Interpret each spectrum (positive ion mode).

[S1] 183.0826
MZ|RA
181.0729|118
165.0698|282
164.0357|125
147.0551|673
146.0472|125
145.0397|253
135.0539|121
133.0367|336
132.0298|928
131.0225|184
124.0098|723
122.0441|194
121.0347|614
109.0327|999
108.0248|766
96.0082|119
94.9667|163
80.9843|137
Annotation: No annotation. RT = 57 s

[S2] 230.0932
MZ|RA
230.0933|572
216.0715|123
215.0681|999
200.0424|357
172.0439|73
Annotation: Tentative composition C12H12N3O2+. Estimated probability 0.66. RT = 53 s

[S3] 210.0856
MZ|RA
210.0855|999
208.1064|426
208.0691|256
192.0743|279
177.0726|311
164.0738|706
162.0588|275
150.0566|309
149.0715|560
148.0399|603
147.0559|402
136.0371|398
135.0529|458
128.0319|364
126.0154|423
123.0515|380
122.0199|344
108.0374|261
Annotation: Precursor loses H2O to 192.0743, C2H5NO2 to 135.0529. RT = 55 s

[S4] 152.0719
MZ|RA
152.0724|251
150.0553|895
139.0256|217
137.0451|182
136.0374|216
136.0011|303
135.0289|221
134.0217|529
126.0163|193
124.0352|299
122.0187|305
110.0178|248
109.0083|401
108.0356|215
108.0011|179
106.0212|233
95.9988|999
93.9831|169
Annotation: No annotation. RT = 52 s

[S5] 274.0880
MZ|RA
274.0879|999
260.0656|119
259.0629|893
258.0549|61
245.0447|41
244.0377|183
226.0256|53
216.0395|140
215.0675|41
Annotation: Formula candidates: C18H12NO2+, score 0.65. Top candidate: [M+H]+ of C18H11NO2. RT = 41 s

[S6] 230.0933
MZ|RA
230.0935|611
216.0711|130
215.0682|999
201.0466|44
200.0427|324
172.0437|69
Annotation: Tentative composition C12H12N3O2+. Estimated probability 0.66. RT = 48 s

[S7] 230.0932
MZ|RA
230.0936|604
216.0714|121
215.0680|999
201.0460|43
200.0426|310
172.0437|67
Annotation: Tentative composition C12H12N3O2+. Estimated probability 0.66. RT = 50 s

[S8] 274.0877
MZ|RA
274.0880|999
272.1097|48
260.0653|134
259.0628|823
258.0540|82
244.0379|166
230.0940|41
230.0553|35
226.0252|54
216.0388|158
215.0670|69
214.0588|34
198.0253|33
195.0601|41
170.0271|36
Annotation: Formula candidates: C18H12NO2+, score 0.26. RT = 44 s

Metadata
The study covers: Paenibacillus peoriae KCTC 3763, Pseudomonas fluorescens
Mass spectrometer: impact HD
Study design: Bacterial strains (Paenibacillus peoriae, Pseudomonas fluorescens and an unknown Paenibacillus) were grown on ground coffee and sampled over a time course of 0 to 7 days. Coffee without inoculum serves as a matrix control.
Time: day 4
Material: ground coffee culture extract
Extract: 50% methanol in water
Study: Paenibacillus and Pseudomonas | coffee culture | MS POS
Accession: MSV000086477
